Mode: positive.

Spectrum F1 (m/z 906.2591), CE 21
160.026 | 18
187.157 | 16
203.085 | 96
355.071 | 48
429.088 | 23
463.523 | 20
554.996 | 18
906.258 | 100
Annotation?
Reads as siloxane background ion. Confidence 0.95. Observed at 1520 s.

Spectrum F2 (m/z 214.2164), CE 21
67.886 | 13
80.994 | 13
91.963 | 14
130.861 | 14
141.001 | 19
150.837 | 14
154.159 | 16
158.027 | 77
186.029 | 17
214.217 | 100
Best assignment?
Ion formula probably C13H28NO+. Some main peaks are unassigned, so the spectrum may be mixed. The spectrum may be mixed. Observed at 1523 s.

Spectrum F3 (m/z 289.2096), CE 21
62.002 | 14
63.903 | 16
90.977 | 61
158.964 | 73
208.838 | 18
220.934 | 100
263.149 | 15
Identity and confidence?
Reads as inorganic or metal-containing ion. Confidence 0.80. Observed at 1524 s.

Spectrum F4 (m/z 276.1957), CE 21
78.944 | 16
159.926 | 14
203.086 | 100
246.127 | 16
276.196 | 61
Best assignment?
Ion formula probably C17H26NO2+. Some main peaks are unassigned, so the spectrum may be mixed. Observed at 1524 s.

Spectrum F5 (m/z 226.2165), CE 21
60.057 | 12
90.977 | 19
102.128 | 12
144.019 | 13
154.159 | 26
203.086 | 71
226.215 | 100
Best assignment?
Formula: undetermined. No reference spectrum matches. The spectrum may be mixed. Observed at 1525 s.

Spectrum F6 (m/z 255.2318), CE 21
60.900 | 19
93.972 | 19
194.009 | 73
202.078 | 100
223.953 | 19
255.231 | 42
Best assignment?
Ion formula probably C16H31O2+. Some main peaks are unassigned, so the spectrum may be mixed. Observed at 1527 s.

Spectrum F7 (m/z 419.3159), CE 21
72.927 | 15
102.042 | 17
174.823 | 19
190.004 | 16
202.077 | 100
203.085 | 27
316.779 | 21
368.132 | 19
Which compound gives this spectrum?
Ion formula probably C26H43O4+. A better scan would help confirm this. Observed at 1528 s.

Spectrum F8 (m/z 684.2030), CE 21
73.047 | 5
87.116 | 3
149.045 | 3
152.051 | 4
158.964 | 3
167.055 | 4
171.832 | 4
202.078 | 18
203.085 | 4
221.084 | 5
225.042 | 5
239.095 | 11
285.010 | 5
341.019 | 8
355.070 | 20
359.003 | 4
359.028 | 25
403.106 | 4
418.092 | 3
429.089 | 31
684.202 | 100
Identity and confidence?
Reads as siloxane background ion. Confidence 0.95. Observed at 1528 s.

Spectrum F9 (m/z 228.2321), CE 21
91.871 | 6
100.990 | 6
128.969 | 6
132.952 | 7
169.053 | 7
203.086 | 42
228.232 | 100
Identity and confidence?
Ion formula probably C14H30NO+. A better scan would help confirm this. Observed at 1530 s.

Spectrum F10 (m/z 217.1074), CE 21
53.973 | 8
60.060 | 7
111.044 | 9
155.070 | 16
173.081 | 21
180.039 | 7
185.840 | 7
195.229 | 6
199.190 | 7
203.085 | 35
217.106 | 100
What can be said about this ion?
Ion formula probably C10H17O5+. The call may need more than this one scan. Observed at 1530 s.

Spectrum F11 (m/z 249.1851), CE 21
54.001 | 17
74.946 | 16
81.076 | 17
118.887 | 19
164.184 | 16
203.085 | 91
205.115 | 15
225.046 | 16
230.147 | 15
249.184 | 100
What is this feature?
Ion formula probably C16H25O2+. A better scan would help confirm this. Some main peaks are unassigned, so the spectrum may be mixed. Observed at 1531 s.

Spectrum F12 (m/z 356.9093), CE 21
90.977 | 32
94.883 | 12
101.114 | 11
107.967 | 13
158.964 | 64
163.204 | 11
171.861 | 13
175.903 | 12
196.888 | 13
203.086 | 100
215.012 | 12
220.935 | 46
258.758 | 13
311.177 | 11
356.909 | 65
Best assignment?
Reads as inorganic or metal-containing ion. Confidence 0.80. Observed at 1531 s.

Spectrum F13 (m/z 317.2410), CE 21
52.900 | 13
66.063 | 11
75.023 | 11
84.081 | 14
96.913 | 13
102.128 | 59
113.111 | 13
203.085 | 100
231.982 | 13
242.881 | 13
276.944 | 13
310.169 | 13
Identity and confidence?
Formula: undetermined. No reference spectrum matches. Observed at 1532 s.

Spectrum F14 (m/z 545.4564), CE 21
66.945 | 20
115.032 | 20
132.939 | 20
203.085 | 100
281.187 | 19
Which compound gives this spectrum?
Ranked ion formulas (unconfirmed): C35H61O4+ (score 0.09, explains 36%). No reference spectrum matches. Observed at 1533 s.

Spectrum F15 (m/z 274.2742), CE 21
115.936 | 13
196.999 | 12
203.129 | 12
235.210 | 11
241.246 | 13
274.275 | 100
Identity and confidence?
Ion formula probably C16H36NO2+. Observed at 1533 s.

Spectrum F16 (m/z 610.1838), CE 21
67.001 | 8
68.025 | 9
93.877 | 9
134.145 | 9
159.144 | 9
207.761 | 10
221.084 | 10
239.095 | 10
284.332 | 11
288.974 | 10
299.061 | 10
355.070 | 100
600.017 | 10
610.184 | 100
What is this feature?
Reads as siloxane background ion. A better scan would help confirm this. Confidence 0.93. Observed at 1533 s.

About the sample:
Source: Homo sapiens; human cytomegalovirus
Mass spectrometer: Thermo Orbitrap Exploris 240
Method: positive mode, reversed phase C18
Strain: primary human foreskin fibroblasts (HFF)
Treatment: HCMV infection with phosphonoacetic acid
Material: cultured primary fibroblast cells
Time: 72 hours post infection
Dose: 100 ug/mL
Title: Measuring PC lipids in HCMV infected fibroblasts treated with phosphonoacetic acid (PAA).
